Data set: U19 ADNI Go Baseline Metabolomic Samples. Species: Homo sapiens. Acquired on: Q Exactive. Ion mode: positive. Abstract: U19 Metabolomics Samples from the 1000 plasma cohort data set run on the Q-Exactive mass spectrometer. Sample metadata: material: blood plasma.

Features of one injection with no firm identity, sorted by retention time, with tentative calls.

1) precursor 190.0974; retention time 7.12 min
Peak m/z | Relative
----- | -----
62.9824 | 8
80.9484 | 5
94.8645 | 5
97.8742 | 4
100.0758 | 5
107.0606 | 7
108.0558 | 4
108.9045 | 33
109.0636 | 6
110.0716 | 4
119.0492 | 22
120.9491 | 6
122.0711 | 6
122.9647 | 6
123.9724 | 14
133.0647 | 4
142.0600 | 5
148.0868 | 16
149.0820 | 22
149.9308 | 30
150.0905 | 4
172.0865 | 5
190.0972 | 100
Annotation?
Tentative composition C10H12N3O+.

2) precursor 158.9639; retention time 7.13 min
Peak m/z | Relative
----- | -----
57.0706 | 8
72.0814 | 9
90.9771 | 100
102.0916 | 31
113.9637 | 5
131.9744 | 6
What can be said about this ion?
Likely inorganic or metal-containing ion.

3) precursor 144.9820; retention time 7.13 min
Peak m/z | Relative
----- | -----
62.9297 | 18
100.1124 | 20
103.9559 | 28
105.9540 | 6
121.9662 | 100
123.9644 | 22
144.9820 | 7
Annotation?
Likely inorganic or metal-containing ion.

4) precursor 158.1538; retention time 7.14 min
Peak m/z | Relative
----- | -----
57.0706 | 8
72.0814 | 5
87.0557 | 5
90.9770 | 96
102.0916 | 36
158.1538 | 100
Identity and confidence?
C9H20NO+; most likely C9H19NO as [M+H]+. No structure assigned.

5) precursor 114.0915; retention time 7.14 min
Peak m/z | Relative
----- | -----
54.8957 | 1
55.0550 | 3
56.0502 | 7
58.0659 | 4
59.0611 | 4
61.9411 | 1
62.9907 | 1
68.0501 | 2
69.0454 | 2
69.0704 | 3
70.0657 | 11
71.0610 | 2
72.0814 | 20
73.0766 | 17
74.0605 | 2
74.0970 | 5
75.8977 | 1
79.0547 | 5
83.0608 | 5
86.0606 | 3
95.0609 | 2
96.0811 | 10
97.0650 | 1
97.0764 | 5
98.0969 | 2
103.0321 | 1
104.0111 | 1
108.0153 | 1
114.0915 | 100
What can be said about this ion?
C6H12NO+; most likely C6H11NO as [M+H]+. No structure assigned.
Peaks: 55.0550 C4H7+ loss of C2H5NO | 56.0502 C3H6N+ loss of C3H6O | 58.0659 C3H8N+ loss of C3H4O | 68.0501 C4H6N+ loss of C2H6O | 69.0704 C5H9+ loss of CH3NO | 70.0657 C4H8N+ loss of C2H4O | 72.0814 C4H10N+ loss of C2H2O | 74.0605 C3H8NO+ loss of C3H4 | 79.0547 C6H7+ loss of H2O + NH3 | 86.0606 C4H8NO+ loss of C2H4 | 96.0811 C6H10N+ loss of H2O | 97.0650 C6H9O+ loss of NH3 | 114.0915 C6H12NO+ precursor

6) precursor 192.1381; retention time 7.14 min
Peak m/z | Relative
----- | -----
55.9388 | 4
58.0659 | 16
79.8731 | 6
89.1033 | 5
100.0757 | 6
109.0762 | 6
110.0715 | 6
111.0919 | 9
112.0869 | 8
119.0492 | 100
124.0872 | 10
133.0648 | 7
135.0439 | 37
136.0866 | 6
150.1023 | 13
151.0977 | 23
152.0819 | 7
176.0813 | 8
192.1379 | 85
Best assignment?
[M+H]+ of C12H17NO, probably DEET, CCN(CC)C(=O)c1cccc(C)c1. Likely class: Benzene and substituted derivatives.
Peaks: 58.0659 C3H8N+ loss of C9H10O | 100.0757 C5H10NO+ (piece *C(=O)N(CC)CC) | 119.0492 C8H7O+ (piece *C(=O)c1cccc(C)c1) | 133.0648 C9H9O+ loss of C3H9N | 192.1379 C12H18NO+ precursor
Structure candidates for C12H17NO [M+H]+, most likely first: DEET, CCN(CC)C(=O)c1cccc(C)c1: 0.88 | N,N-diethyl-4-methylbenzamide, CCN(CC)C(=O)c1ccc(C)cc1: 0.05 | not listed: 0.07

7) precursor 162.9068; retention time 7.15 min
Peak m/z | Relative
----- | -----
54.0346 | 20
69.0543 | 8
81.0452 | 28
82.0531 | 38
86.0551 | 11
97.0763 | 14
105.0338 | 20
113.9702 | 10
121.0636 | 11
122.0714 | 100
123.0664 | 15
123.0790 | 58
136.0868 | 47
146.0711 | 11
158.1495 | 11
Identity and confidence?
No confident formula. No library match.

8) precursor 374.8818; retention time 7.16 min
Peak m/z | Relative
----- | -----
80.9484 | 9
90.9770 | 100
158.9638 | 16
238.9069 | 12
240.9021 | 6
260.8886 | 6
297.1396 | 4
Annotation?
Likely inorganic or metal-containing ion.

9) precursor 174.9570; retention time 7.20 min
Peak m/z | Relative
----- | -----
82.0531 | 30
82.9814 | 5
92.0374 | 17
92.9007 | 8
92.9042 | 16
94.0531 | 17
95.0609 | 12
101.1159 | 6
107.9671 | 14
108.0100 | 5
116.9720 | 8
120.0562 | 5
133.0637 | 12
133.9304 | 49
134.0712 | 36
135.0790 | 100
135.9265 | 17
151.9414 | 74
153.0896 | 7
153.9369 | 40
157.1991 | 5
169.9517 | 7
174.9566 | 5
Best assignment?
Likely inorganic or metal-containing ion. This scan alone may not settle the call.

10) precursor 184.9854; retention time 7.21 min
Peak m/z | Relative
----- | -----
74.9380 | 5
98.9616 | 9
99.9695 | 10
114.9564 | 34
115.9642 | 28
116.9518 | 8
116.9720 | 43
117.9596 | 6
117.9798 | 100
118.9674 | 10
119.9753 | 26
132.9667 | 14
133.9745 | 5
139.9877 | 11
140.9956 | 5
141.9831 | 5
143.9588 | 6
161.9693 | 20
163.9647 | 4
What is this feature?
Likely inorganic or metal-containing ion.

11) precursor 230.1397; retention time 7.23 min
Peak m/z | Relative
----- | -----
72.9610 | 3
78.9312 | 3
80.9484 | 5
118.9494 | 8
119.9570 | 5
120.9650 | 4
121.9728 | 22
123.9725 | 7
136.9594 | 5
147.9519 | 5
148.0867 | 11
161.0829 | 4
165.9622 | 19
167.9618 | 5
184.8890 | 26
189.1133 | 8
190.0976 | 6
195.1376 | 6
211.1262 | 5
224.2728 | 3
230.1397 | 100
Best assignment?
Tentative composition C12H16N5+. The call may need more than this one scan.

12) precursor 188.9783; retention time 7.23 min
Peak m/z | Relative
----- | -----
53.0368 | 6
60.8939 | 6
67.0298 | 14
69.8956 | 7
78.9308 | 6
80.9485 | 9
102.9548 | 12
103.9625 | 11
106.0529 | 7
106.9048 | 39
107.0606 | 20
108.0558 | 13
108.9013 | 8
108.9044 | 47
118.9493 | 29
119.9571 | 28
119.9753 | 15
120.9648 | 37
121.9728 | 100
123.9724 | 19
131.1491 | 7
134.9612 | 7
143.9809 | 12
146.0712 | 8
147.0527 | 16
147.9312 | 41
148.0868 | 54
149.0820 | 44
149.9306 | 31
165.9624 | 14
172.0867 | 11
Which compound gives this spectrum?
Likely inorganic or metal-containing ion. This scan alone may not settle the call.

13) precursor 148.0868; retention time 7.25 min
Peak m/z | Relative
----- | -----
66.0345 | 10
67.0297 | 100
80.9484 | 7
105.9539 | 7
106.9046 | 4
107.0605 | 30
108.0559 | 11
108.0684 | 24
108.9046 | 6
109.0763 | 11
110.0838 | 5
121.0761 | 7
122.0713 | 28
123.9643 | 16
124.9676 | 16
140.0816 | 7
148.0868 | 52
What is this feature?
Fragments with one fitting formula: 122.0713 C6H8N3+, 121.0761 C7H9N2+, 108.0559 C5H6N3+, 107.0605 C6H7N2+. No confident formula. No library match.

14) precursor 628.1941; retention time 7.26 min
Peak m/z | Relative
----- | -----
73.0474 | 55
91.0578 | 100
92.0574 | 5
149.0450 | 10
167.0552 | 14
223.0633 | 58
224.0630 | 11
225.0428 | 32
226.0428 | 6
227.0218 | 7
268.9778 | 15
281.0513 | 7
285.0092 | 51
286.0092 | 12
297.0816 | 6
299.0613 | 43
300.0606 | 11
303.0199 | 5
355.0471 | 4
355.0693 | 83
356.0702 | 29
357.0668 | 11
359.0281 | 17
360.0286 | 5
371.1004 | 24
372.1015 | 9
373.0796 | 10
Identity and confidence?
Likely siloxane background ion.

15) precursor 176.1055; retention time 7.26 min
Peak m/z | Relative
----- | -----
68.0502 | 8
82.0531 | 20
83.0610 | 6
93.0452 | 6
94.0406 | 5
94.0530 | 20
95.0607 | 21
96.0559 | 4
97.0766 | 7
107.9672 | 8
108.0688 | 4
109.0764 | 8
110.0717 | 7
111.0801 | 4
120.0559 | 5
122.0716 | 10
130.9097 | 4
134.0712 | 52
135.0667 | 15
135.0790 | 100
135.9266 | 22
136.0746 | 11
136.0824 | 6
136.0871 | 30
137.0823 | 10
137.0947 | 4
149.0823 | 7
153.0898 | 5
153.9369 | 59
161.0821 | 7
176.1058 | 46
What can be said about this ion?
Fragments with one fitting formula: 161.0821 C8H9N4+, 149.0823 C7H9N4+, 137.0823 C6H9N4+, 136.0871 C7H10N3+, 135.0667 C6H7N4+, 134.0712 C7H8N3+, 122.0716 C6H8N3+, 110.0717 C5H8N3+, 109.0764 C6H9N2+. No confident formula. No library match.

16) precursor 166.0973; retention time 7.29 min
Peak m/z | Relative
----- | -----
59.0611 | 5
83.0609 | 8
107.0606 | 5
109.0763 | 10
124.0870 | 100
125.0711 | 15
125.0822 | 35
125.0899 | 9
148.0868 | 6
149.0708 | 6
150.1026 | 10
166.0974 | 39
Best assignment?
C8H12N3O+; most likely C8H11N3O as [M+H]+. No structure assigned.
Peaks: 59.0611 C2H7N2+ loss of C6H5NO | 83.0609 C4H7N2+ loss of C4H5NO | 107.0606 C6H7N2+ loss of C2H5NO | 109.0763 C6H9N2+ loss of C2H3NO | 124.0870 C6H10N3+ loss of C2H2O | 125.0711 C6H9N2O+ loss of C2H3N | 148.0868 C8H10N3+ loss of H2O | 149.0708 C8H9N2O+ loss of NH3 | 166.0974 C8H12N3O+ precursor
Structure candidates for C8H11N3O [M+H]+, most likely first: N-(2,5-dimethylpyrimidin-4-yl)acetamide, CC(=O)Nc1nc(C)ncc1C (in silico): 0.09 | CC(=O)Nc1cnc(C)nc1C (in silico): 0.04 | CC(=O)Nc1nc(C)cnc1C (in silico): 0.04 | not listed: 0.83
